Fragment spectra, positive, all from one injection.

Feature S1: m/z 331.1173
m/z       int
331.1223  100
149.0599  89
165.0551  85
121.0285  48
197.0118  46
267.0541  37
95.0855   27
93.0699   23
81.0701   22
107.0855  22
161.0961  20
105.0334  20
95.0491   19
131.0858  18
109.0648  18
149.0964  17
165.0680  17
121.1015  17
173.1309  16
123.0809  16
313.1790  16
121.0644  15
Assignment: Best ion formula, uncertain: C18H19O6+. RT 252 s.
Peaks:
- 81.0701 C6H9+
- 93.0699 C7H9+
- 95.0491 C6H7O+
- 95.0855 C7H11+
- 105.0334 C7H5O+
- 107.0855 C8H11+
- 109.0648 C7H9O+
- 121.0285 C7H5O2+
- 121.0644 C8H9O+
- 121.1015 C9H13+
- 123.0809 C8H11O+
- 131.0858 C10H11+
- 149.0599 C9H9O2+
- 149.0964 C10H13O+
- 161.0961 C11H13O+
- 165.0551 C9H9O3+
Candidates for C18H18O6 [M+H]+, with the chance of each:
- (4-methoxycarbonylphenyl)methyl 3,4-dimethoxybenzoate, COC(=O)c1ccc(COC(=O)c2ccc(OC)c(OC)c2)cc1 (0.15)
- (4-methoxycarbonylphenyl)methyl 2,6-dimethoxybenzoate, COC(=O)c1ccc(COC(=O)c2c(OC)cccc2OC)cc1 (0.04)
- (3-acetyloxyphenyl)methyl 2,6-dimethoxybenzoate, COc1cccc(OC)c1C(=O)OCc1cccc(OC(C)=O)c1 (0.03)
- (3-methoxycarbonylphenyl)methyl 2,6-dimethoxybenzoate, COC(=O)c1cccc(COC(=O)c2c(OC)cccc2OC)c1 (0.03)
- something else (0.75)

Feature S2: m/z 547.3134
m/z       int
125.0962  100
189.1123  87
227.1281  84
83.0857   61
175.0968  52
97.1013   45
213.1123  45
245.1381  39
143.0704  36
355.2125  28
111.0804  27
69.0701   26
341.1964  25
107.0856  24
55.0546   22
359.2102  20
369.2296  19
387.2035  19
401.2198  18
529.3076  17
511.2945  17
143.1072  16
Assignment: Best ion formula, uncertain: C27H47O11+. RT 260 s.
Peaks:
- 55.0546 C4H7+
- 69.0701 C5H9+
- 83.0857 C6H11+
- 97.1013 C7H13+
- 107.0856 C8H11+
- 111.0804 C7H11O+
- 125.0962 C8H13O+
- 143.0704 C7H11O3+
- 143.1072 C8H15O2+
- 175.0968 C8H15O4+
- 189.1123 C9H17O4+
- 213.1123 C11H17O4+
- 227.1281 C12H19O4+
- 245.1381 C12H21O5+
- 341.1964 C18H29O6+
- 355.2125 C19H31O6+

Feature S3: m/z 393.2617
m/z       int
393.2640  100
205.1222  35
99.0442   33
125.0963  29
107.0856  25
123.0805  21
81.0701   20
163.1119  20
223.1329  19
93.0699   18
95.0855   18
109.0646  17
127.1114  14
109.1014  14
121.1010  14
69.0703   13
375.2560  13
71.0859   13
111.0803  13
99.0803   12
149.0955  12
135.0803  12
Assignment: Best ion formula, uncertain: C23H37O5+. A better scan would help confirm this. RT 260 s.
Peaks:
- 69.0703 C5H9+
- 71.0859 C5H11+
- 81.0701 C6H9+
- 93.0699 C7H9+
- 95.0855 C7H11+
- 99.0442 C5H7O2+
- 99.0803 C6H11O+
- 107.0856 C8H11+
- 109.0646 C7H9O+
- 109.1014 C8H13+
- 111.0803 C7H11O+
- 121.1010 C9H13+
- 123.0805 C8H11O+
- 125.0963 C8H13O+
- 127.1114 C8H15O+
- 135.0803 C9H11O+
- 149.0955 C10H13O+
- 163.1119 C11H15O+
- 205.1222 C13H17O2+
- 223.1329 C13H19O3+
- 393.2640 precursor

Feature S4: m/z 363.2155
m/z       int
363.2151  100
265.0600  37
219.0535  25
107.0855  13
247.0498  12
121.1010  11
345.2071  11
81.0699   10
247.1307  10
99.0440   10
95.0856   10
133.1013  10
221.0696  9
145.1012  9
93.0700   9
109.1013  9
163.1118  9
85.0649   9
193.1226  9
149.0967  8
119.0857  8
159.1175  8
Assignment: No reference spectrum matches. No confident formula. Low-mass fragments fit 163.1118 C11H15O+, 159.1175 C12H15+, 149.0967 C10H13O+, 145.1012 C11H13+, 133.1013 C10H13+, 121.1010 C9H13+, 119.0857 C9H11+, 109.1013 C8H13+, 107.0855 C8H11+, 99.0440 C5H7O2+, 95.0856 C7H11+, 93.0700 C7H9+, 85.0649 C5H9O+, 81.0699 C6H9+. RT 263 s.

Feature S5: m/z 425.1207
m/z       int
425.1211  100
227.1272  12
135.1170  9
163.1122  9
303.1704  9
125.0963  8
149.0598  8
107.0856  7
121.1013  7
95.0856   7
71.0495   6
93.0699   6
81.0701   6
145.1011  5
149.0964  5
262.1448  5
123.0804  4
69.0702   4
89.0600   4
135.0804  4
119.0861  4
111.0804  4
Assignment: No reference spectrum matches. Formula candidates: C16H26O11P+ (90% of fragment height); C21H22NaO8+ (90% of fragment height). If right, neutral C16H25O11P, [M+H]+. If C16H26O11P+: assigned ions: 227.1272 C12H19O4+, 163.1122 C11H15O+, 149.0964 C10H13O+, 149.0598 C9H9O2+, 145.1011 C11H13+, 135.1170 C10H15+, 135.0804 C9H11O+, 125.0963 C8H13O+, 123.0804 C8H11O+, 121.1013 C9H13+, 119.0861 C9H11+, 111.0804 C7H11O+, 107.0856 C8H11+, 95.0856 C7H11+, 93.0699 C7H9+, 89.0600 C4H9O2+, 81.0701 C6H9+, 71.0495 C4H7O+, 69.0702 C5H9+. RT 250 s.

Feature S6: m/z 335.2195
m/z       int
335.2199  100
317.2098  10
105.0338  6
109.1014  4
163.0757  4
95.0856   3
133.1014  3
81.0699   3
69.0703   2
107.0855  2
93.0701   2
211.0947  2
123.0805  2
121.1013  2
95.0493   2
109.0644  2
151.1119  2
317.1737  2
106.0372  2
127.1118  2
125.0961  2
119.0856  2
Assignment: Best ion formula, uncertain: C18H32NaO4+. Another ion of the same compound would help confirm this. RT 261 s.
Peaks:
- 69.0703 C5H9+
- 81.0699 C6H9+
- 93.0701 C7H9+
- 95.0493 C6H7O+
- 95.0856 C7H11+
- 105.0338 C7H5O+
- 107.0855 C8H11+
- 109.0644 C7H9O+
- 109.1014 C8H13+
- 119.0856 C9H11+
- 121.1013 C9H13+
- 123.0805 C8H11O+
- 125.0961 C8H13O+
- 127.1118 C8H15O+
- 133.1014 C10H13+
- 151.1119 C10H15O+
- 163.0757 C10H11O2+
- 211.0947 C9H16NaO4+
- 317.2098 C18H30NaO3+
- 335.2199 precursor

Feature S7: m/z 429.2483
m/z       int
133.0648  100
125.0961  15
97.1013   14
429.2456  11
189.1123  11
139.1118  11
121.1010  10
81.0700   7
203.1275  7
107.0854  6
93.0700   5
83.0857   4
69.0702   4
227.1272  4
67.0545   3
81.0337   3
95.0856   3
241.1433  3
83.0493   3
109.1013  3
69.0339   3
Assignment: Best ion formula, uncertain: C22H37O8+. Another ion of the same compound would help confirm this. RT 249 s.
Peaks:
- 81.0700 C6H9+
- 83.0857 C6H11+
- 93.0700 C7H9+
- 97.1013 C7H13+
- 107.0854 C8H11+
- 121.1010 C9H13+
- 125.0961 C8H13O+
- 133.0648 C9H9O+
- 139.1118 C9H15O+
- 189.1123 C9H17O4+
- 203.1275 C10H19O4+
- 429.2456 precursor

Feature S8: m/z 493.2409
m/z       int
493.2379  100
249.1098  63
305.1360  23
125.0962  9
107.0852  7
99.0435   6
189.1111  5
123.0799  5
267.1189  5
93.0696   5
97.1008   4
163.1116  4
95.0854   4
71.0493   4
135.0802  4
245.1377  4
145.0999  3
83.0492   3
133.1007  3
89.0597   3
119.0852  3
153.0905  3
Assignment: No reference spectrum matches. No confident formula. Low-mass fragments fit 163.1116 C11H15O+, 135.0802 C9H11O+, 125.0962 C8H13O+, 107.0852 C8H11+, 97.1008 C7H13+, 95.0854 C7H11+, 93.0696 C7H9+, 71.0493 C4H7O+. RT 256 s.

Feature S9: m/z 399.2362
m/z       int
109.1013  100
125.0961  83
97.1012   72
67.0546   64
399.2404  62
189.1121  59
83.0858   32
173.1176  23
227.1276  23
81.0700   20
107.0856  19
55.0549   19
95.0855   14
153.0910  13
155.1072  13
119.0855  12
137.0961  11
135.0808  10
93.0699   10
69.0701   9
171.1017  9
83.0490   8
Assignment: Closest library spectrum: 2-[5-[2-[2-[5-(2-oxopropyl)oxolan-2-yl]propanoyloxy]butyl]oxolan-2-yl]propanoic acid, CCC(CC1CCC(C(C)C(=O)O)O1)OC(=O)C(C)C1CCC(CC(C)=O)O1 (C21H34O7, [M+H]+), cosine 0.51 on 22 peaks; too weak to name it. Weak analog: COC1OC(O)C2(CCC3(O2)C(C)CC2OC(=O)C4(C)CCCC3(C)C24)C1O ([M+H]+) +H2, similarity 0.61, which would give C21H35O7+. Formula candidates: C21H35O7+ (96% of fragment height). Low-mass fragments fit 173.1176 C9H17O3+, 171.1017 C9H15O3+, 155.1072 C9H15O2+, 137.0961 C9H13O+, 135.0808 C9H11O+, 125.0961 C8H13O+, 119.0855 C9H11+, 109.1013 C8H13+, 107.0856 C8H11+, 97.1012 C7H13+, 95.0855 C7H11+, 93.0699 C7H9+, 83.0858 C6H11+, 83.0490 C5H7O+, 81.0700 C6H9+, 69.0701 C5H9+, 67.0546 C5H7+. RT 254 s.

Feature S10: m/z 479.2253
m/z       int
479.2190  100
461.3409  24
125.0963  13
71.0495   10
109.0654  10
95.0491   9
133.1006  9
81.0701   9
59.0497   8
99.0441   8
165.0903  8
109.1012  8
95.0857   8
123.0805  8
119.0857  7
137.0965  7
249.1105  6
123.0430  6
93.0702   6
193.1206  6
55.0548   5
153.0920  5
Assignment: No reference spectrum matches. No confident formula. Low-mass fragments fit 137.0965 C9H13O+, 125.0963 C8H13O+, 123.0805 C8H11O+, 119.0857 C9H11+, 109.1012 C8H13+, 109.0654 C7H9O+, 99.0441 C5H7O2+, 95.0857 C7H11+, 95.0491 C6H7O+, 93.0702 C7H9+, 81.0701 C6H9+, 71.0495 C4H7O+, 59.0497 C3H7O+, 55.0548 C4H7+. RT 248 s.

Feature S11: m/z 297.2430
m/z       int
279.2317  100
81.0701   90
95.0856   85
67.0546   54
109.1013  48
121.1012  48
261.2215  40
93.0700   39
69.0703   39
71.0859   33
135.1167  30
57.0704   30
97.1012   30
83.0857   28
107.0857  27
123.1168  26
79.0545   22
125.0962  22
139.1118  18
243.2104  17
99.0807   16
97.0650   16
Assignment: A weak lead: FA 18:1;O2, C18H34O4, [M+H-H2O]+. RT 263 s.
Peaks:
- 57.0704 C4H9+
- 67.0546 C5H7+
- 69.0703 C5H9+
- 71.0859 C5H11+
- 79.0545 C6H7+
- 81.0701 C6H9+
- 83.0857 C6H11+
- 93.0700 C7H9+
- 95.0856 C7H11+
- 97.0650 C6H9O+
- 97.1012 C7H13+
- 99.0807 C6H11O+
- 107.0857 C8H11+
- 109.1013 C8H13+
- 121.1012 C9H13+
- 123.1168 C9H15+
- 125.0962 C8H13O+
- 135.1167 C10H15+
- 139.1118 C9H15O+
- 243.2104 C18H27+
- 261.2215 C18H29O+
- 279.2317 C18H31O2+

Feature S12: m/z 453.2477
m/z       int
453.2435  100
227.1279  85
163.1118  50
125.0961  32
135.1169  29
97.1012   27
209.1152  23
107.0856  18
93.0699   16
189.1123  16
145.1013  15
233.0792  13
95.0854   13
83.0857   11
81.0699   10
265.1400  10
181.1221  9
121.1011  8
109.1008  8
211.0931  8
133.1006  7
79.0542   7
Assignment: The ion at 227.1279 would be the monomer if this is a proton-bound dimer. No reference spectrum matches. No confident formula. Low-mass fragments fit 163.1118 C11H15O+, 145.1013 C11H13+, 135.1169 C10H15+, 125.0961 C8H13O+, 121.1011 C9H13+, 109.1008 C8H13+, 107.0856 C8H11+, 97.1012 C7H13+, 95.0854 C7H11+, 93.0699 C7H9+, 83.0857 C6H11+, 81.0699 C6H9+, 79.0542 C6H7+. RT 255 s.

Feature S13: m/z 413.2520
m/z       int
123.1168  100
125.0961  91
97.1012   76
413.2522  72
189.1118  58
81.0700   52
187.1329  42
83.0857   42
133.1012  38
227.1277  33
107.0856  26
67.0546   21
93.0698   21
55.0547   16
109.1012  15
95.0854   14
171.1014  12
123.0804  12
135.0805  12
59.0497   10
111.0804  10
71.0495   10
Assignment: Best ion formula, uncertain: C22H37O7+. RT 259 s.
Peaks:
- 55.0547 C4H7+
- 59.0497 C3H7O+
- 67.0546 C5H7+
- 71.0495 C4H7O+
- 81.0700 C6H9+
- 83.0857 C6H11+
- 93.0698 C7H9+
- 95.0854 C7H11+
- 97.1012 C7H13+
- 107.0856 C8H11+
- 109.1012 C8H13+
- 111.0804 C7H11O+
- 123.0804 C8H11O+
- 123.1168 C9H15+
- 125.0961 C8H13O+
- 133.1012 C10H13+
- 135.0805 C9H11O+
- 171.1014 C9H15O3+
- 187.1329 C10H19O3+
- 189.1118 C9H17O4+
- 227.1277 C12H19O4+
- 413.2522 precursor

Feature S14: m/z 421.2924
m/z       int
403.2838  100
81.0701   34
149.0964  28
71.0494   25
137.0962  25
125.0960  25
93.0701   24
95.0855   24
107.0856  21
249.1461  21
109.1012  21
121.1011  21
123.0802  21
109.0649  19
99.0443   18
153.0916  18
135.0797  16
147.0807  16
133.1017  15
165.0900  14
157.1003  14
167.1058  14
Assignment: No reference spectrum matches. No confident formula. Low-mass fragments fit 153.0916 C9H13O2+, 149.0964 C10H13O+, 137.0962 C9H13O+, 133.1017 C10H13+, 125.0960 C8H13O+, 123.0802 C8H11O+, 121.1011 C9H13+, 109.1012 C8H13+, 109.0649 C7H9O+, 107.0856 C8H11+, 99.0443 C5H7O2+, 95.0855 C7H11+, 93.0701 C7H9+, 81.0701 C6H9+, 71.0494 C4H7O+. RT 248 s.

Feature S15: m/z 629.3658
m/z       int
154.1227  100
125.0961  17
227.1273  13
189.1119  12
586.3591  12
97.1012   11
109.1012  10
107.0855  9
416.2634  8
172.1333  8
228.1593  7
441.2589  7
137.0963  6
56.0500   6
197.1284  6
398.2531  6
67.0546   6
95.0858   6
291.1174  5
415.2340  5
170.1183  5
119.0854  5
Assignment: Likely formula C31H52N2O11 ([M+H]+, ion C31H53N2O11+). RT 260 s.
Peaks:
- 56.0500 C3H6N+
- 67.0546 C5H7+
- 95.0858 C7H11+
- 97.1012 C7H13+
- 107.0855 C8H11+
- 109.1012 C8H13+
- 119.0854 C9H11+
- 125.0961 C8H13O+
- 137.0963 C9H13O+
- 154.1227 C9H16NO+
- 170.1183 C9H16NO2+
- 172.1333 C9H18NO2+
- 189.1119 C9H17O4+
- 197.1284 C10H17N2O2+
- 227.1273 C12H19O4+
- 228.1593 C12H22NO3+
- 291.1174 C23H15+
- 398.2531 C21H36NO6+
- 415.2340 C21H35O8+
- 416.2634 C21H38NO7+
- 441.2589 C22H37N2O7+
- 586.3591 C30H52NO10+

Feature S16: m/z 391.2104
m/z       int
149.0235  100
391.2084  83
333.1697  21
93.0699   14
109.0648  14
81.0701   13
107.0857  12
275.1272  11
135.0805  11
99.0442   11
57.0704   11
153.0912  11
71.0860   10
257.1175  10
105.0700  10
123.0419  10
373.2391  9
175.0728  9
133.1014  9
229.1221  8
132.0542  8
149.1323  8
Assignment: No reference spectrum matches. Formula candidates: C22H31O6+ (84% of fragment height). If C22H31O6+: fragments: 333.1697 C19H25O5+, 275.1272 C16H19O4+, 257.1175 C16H17O3+, 229.1221 C15H17O2+, 153.0912 C9H13O2+, 149.1323 C11H17+, 149.0235 C8H5O3+, 135.0805 C9H11O+, 133.1014 C10H13+, 109.0648 C7H9O+, 107.0857 C8H11+, 105.0700 C8H9+, 99.0442 C5H7O2+, 93.0699 C7H9+, 81.0701 C6H9+, 71.0860 C5H11+, 57.0704 C4H9+. RT 262 s.

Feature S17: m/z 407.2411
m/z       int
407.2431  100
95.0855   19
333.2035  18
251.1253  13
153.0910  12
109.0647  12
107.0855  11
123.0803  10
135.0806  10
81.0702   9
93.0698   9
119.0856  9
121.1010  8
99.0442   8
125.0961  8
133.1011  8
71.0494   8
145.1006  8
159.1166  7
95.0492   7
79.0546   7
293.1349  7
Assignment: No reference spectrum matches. Formula candidates: C21H36NaO6+ (96% of fragment height). Low-mass fragments fit 159.1166 C12H15+, 135.0806 C9H11O+, 133.1011 C10H13+, 125.0961 C8H13O+, 123.0803 C8H11O+, 121.1010 C9H13+, 119.0856 C9H11+, 109.0647 C7H9O+, 107.0855 C8H11+, 99.0442 C5H7O2+, 95.0855 C7H11+, 95.0492 C6H7O+, 93.0698 C7H9+, 81.0702 C6H9+, 79.0546 C6H7+, 71.0494 C4H7O+. RT 248 s.

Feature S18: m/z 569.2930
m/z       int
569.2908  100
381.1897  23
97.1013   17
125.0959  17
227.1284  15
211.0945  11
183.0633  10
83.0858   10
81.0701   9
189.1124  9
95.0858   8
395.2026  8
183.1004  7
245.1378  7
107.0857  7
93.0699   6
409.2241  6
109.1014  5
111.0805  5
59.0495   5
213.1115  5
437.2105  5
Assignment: Best ion formula, uncertain: C27H46NaO11+. RT 261 s.
Peaks:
- 59.0495 C3H7O+
- 81.0701 C6H9+
- 83.0858 C6H11+
- 93.0699 C7H9+
- 95.0858 C7H11+
- 97.1013 C7H13+
- 107.0857 C8H11+
- 109.1014 C8H13+
- 111.0805 C7H11O+
- 125.0959 C8H13O+
- 183.0633 C7H12NaO4+
- 189.1124 C9H17O4+
- 211.0945 C9H16NaO4+
- 213.1115 C11H17O4+
- 227.1284 C12H19O4+
- 245.1378 C12H21O5+
- 569.2908 precursor

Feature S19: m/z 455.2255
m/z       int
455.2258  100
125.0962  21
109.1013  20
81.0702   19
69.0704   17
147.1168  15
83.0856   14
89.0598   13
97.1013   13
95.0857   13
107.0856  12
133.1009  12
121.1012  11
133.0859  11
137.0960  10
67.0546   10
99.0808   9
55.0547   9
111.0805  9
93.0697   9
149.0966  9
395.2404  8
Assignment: Best ion formula, uncertain: C21H36NaO9+. Another ion of the same compound would help confirm this. RT 263 s.
Peaks:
- 55.0547 C4H7+
- 67.0546 C5H7+
- 69.0704 C5H9+
- 81.0702 C6H9+
- 83.0856 C6H11+
- 89.0598 C4H9O2+
- 93.0697 C7H9+
- 95.0857 C7H11+
- 97.1013 C7H13+
- 99.0808 C6H11O+
- 107.0856 C8H11+
- 109.1013 C8H13+
- 111.0805 C7H11O+
- 121.1012 C9H13+
- 125.0962 C8H13O+
- 133.0859 C6H13O3+
- 133.1009 C10H13+
- 137.0960 C9H13O+
- 147.1168 C11H15+
- 149.0966 C10H13O+
- 455.2258 precursor

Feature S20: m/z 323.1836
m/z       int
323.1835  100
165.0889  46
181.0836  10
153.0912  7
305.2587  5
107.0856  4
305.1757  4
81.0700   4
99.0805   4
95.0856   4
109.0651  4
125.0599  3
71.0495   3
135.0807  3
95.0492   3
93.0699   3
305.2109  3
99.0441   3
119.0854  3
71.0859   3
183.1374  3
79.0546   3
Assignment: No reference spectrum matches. No confident formula. Low-mass fragments fit 153.0912 C9H13O2+, 135.0807 C9H11O+, 125.0599 C7H9O2+, 119.0854 C9H11+, 109.0651 C7H9O+, 107.0856 C8H11+, 99.0805 C6H11O+, 99.0441 C5H7O2+, 95.0856 C7H11+, 95.0492 C6H7O+, 93.0699 C7H9+, 81.0700 C6H9+, 79.0546 C6H7+, 71.0859 C5H11+, 71.0495 C4H7O+. RT 258 s.

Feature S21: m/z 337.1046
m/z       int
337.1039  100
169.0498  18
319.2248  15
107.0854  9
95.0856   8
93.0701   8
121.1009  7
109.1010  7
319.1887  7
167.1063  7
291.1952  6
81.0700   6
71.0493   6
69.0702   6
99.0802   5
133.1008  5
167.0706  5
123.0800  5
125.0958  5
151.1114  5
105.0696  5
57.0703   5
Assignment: Best ion formula, uncertain: C18H18NaO5+. A better scan would help confirm this. RT 254 s.
Peaks:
- 57.0703 C4H9+
- 69.0702 C5H9+
- 71.0493 C4H7O+
- 81.0700 C6H9+
- 93.0701 C7H9+
- 95.0856 C7H11+
- 99.0802 C6H11O+
- 105.0696 C8H9+
- 107.0854 C8H11+
- 109.1010 C8H13+
- 121.1009 C9H13+
- 123.0800 C8H11O+
- 125.0958 C8H13O+
- 133.1008 C10H13+
- 151.1114 C10H15O+
- 167.0706 C9H11O3+
- 167.1063 C10H15O2+
- 169.0498 C8H9O4+
- 337.1039 precursor

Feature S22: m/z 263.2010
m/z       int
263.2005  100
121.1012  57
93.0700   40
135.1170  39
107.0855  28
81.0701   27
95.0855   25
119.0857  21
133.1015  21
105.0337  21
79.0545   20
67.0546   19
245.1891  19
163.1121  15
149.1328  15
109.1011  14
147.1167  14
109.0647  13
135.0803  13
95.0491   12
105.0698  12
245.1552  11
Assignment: A weak lead: FA 17:3;O, C17H28O3, [M+H-H2O]+. RT 252 s.
Peaks:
- 67.0546 C5H7+
- 79.0545 C6H7+
- 81.0701 C6H9+
- 93.0700 C7H9+
- 95.0491 C6H7O+
- 95.0855 C7H11+
- 105.0337 C7H5O+
- 105.0698 C8H9+
- 107.0855 C8H11+
- 109.0647 C7H9O+
- 109.1011 C8H13+
- 119.0857 C9H11+
- 121.1012 C9H13+
- 133.1015 C10H13+
- 135.0803 C9H11O+
- 135.1170 C10H15+
- 147.1167 C11H15+
- 149.1328 C11H17+
- 163.1121 C11H15O+
- 263.2005 precursor

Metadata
Source: Homo sapiens
MS platform: Q Exactive
Study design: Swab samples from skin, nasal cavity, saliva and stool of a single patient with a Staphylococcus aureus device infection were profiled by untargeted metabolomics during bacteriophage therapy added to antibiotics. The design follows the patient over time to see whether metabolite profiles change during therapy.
This injection: method: C18 reverse phase, positive ESI, Q Exactive; clinical group: Staphylococcus aureus device infection; extract: methanol-water (4:1); time: day 23; material: saliva swab; treatment: bacteriophage therapy with antibiotics
Study: Bacteriophage
Keywords: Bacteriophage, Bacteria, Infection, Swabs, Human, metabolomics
